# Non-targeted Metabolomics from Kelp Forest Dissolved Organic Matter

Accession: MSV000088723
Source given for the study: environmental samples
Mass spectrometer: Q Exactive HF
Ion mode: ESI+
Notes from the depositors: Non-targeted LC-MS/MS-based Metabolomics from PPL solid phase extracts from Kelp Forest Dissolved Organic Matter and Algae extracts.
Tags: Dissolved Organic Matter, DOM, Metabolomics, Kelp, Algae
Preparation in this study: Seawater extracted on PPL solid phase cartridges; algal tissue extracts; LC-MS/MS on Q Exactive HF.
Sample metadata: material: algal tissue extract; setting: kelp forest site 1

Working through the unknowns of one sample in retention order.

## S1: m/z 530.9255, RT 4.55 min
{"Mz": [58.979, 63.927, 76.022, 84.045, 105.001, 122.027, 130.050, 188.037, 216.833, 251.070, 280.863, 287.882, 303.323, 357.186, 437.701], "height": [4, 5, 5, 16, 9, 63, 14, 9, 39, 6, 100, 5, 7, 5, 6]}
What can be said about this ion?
Low-mass fragments fit 130.050 C5H8NO3+, 84.045 C4H6NO+. Possible markers: 84.045 (glutamate or glutamine fragment).

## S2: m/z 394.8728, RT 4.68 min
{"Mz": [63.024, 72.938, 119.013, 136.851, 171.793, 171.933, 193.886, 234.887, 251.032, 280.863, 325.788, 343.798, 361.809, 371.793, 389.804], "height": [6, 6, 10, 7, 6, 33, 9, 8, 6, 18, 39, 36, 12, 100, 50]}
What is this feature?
Reads as inorganic or metal-containing ion. (p = 0.80)

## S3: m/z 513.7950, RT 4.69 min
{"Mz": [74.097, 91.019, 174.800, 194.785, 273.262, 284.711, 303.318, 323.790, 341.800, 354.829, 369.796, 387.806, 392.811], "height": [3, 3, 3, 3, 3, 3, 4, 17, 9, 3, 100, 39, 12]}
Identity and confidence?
Reads as inorganic or metal-containing ion. (p = 0.80)

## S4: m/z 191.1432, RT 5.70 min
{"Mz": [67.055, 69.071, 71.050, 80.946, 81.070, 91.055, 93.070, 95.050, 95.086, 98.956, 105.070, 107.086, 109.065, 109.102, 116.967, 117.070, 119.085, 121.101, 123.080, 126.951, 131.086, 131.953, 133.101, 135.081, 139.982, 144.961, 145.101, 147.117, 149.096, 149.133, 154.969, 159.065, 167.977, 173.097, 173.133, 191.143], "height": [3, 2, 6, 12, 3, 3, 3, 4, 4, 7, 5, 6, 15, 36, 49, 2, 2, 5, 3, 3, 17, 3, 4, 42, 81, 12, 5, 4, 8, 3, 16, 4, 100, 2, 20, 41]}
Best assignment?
The ion is C13H19O+. Some main peaks are unassigned, so the spectrum may be mixed.

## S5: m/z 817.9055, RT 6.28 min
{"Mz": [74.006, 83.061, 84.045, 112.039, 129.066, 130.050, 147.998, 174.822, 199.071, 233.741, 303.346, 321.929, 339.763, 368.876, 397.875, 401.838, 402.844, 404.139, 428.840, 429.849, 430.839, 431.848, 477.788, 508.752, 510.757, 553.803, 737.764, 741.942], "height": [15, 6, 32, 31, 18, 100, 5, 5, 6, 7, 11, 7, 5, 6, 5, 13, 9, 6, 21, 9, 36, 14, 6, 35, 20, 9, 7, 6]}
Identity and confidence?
Low-mass fragments fit 130.050 C5H8NO3+, 129.066 C5H9N2O2+, 112.039 C5H6NO2+, 84.045 C4H6NO+, 83.061 C4H7N2+. Possible markers: 84.045 (glutamate or glutamine fragment).

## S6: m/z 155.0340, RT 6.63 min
{"Mz": [51.941, 53.003, 55.019, 56.026, 67.018, 67.055, 67.936, 69.034, 71.050, 72.938, 81.070, 84.021, 85.029, 85.946, 90.948, 95.014, 95.049, 99.044, 109.029, 109.065, 109.101, 112.016, 113.964, 114.092, 127.039, 131.951, 131.974, 140.952, 149.963, 155.034], "height": [4, 2, 9, 3, 8, 4, 2, 2, 40, 56, 4, 43, 2, 2, 20, 3, 2, 100, 2, 3, 4, 8, 63, 3, 28, 4, 47, 3, 3, 13], "assignment": ["", "", "C3H3O+", "", "C4H3O+ (loss of C3H4O3)", "", "", "", "C4H7O+ (loss of C3O3)", "", "", "", "", "", "", "", "", "C5H7O2+ (loss of C2O2)", "", "", "", "", "", "", "C6H7O3+ (loss of CO)", "", "", "", "", "C7H7O4+ (precursor)"]}
What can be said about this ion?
Ion C7H7O4+, likely [M+H]+ of C7H6O4; structure open. (p = 0.85).
Structure candidates for C7H6O4 [M+H]+, most likely first: 2-(3-methoxy-5-oxofuran-2-ylidene)acetaldehyde, COC1=CC(=O)OC1=CC=O, p=0.07; COc1cc(C=O)oc1C=O (in silico), p=0.07; 5-methoxy-4-oxopyran-2-carbaldehyde, COc1coc(C=O)cc1=O, p=0.06; other, p=0.80

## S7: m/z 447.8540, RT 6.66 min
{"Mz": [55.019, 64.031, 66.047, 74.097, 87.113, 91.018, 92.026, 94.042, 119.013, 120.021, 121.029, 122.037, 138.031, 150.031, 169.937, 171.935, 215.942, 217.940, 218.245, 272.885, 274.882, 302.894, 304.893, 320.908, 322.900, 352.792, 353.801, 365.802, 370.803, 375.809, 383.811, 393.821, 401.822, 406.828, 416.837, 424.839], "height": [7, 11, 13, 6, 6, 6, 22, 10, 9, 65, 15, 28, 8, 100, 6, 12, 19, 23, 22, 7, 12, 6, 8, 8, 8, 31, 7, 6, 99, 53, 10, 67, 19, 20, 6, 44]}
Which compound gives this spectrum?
Reads as inorganic or metal-containing ion. (p = 0.80)

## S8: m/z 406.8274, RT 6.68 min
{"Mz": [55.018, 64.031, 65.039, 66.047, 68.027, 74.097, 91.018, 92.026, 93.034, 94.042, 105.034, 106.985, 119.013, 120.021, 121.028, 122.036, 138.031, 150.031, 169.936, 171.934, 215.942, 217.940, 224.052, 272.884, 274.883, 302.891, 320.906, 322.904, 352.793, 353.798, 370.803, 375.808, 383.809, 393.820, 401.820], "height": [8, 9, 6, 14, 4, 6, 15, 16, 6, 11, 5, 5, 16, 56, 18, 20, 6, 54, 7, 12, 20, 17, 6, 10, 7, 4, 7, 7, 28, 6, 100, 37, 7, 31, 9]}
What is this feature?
Low-mass fragments fit 121.028 C7H5O2+, 93.034 C6H5O+, 74.097 C4H12N+, 65.039 C5H5+, 55.018 C3H3O+.

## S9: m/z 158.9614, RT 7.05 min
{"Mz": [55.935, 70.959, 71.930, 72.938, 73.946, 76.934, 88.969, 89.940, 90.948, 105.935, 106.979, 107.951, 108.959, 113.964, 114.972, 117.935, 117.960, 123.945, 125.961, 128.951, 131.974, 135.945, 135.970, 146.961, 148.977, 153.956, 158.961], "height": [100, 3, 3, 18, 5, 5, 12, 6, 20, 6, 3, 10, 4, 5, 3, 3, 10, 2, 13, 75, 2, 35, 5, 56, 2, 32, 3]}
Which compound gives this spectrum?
Reads as inorganic or metal-containing ion. (p = 0.80)

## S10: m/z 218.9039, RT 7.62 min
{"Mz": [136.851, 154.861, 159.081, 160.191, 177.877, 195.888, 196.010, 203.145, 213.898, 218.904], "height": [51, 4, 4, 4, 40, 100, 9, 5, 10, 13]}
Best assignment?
Reads as inorganic or metal-containing ion. (p = 0.80)

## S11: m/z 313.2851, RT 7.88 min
{"Mz": [57.071, 74.097, 80.761, 169.100, 220.460], "height": [10, 100, 5, 8, 13], "assignment": ["C4H9+", "C4H12N+", "", "", ""]}
Annotation?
The ion is C18H37N2O2+. (p = 0.99)

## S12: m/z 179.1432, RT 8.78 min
{"Mz": [58.031, 59.050, 69.070, 81.070, 91.055, 93.071, 95.086, 105.070, 109.065, 119.086, 123.081, 128.951, 133.102, 139.982, 146.961, 155.934, 155.975, 161.096, 179.143], "height": [4, 4, 7, 9, 6, 4, 12, 7, 26, 8, 5, 10, 8, 4, 6, 6, 10, 6, 100], "assignment": ["", "C3H7O+", "C5H9+", "C6H9+ (loss of C6H10O)", "C7H7+ (loss of C5H12O)", "C7H9+ (loss of C5H10O)", "C7H11+ (loss of C5H8O)", "C8H9+ (loss of C4H10O)", "C7H9O+ (loss of C5H10)", "C9H11+ (loss of C3H8O)", "C8H11O+ (loss of C4H8)", "", "C10H13+ (loss of C2H6O)", "", "", "", "", "", "C12H19O+ (precursor)"]}
Annotation?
Ion C12H19O+, likely [M+H]+ of C12H18O; structure open. (p = 0.84)

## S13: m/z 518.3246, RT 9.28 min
{"Mz": [74.097, 86.097, 125.000, 143.927, 184.073, 202.961, 220.973, 386.091], "height": [9, 17, 11, 5, 100, 12, 11, 6], "assignment": ["C4H12N+", "C5H12N+", "C2H6O4P+", "", "C5H15NO4P+", "", "", ""]}
Annotation?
Ion C26H49NO7P+, likely [M+H]+ of C26H48NO7P; structure open. Likely class: Glycerophospholipids. (p = 0.74)

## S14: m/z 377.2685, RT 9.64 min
{"Mz": [67.055, 79.055, 81.070, 91.055, 93.070, 95.086, 105.070, 107.086, 109.102, 117.070, 119.086, 121.102, 131.086, 133.101, 135.117, 145.101, 147.117, 157.101, 159.117, 161.133, 171.117, 173.133, 175.149, 183.117, 185.133, 187.148, 197.133, 199.148, 201.164, 211.149, 217.062, 225.164, 243.211, 267.211, 285.221, 377.269], "height": [45, 31, 65, 49, 58, 61, 38, 34, 29, 34, 48, 45, 50, 60, 45, 46, 47, 26, 43, 39, 22, 45, 50, 27, 27, 38, 24, 25, 63, 21, 21, 22, 21, 77, 100, 72], "assignment": ["C5H7+", "C6H7+", "C6H9+", "C7H7+", "C7H9+", "C7H11+", "C8H9+", "C8H11+", "C8H13+", "C9H9+", "C9H11+", "C9H13+", "C10H11+", "C10H13+", "C10H15+", "C11H13+", "C11H15+", "C12H13+", "C12H15+", "C12H17+", "C13H15+", "C13H17+", "C13H19+", "C14H15+", "C14H17+", "C14H19+", "C15H17+", "C15H19+", "C15H21+", "", "", "", "C18H27+", "C20H27+", "C20H29O+ (loss of C3H8O3)", "C23H37O4+ (precursor)"]}
Best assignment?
Probably MG 20:5, C23H36O4, as [M+H]+. (p = 0.80)

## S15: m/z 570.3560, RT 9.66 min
{"Mz": [60.082, 74.097, 75.100, 86.097, 125.000, 137.978, 184.073, 527.873], "height": [4, 13, 3, 13, 8, 3, 100, 3], "assignment": ["", "C4H12N+", "", "C5H12N+", "C2H6O4P+", "", "C5H15NO4P+", ""]}
What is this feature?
The ion is C30H53NO7P+. Likely class: Glycerophospholipids. (p = 1.00)

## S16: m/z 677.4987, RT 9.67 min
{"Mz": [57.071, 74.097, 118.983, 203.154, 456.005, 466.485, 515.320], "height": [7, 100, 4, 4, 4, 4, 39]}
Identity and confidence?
Low-mass fragments fit 74.097 C4H12N+, 57.071 C4H9+.
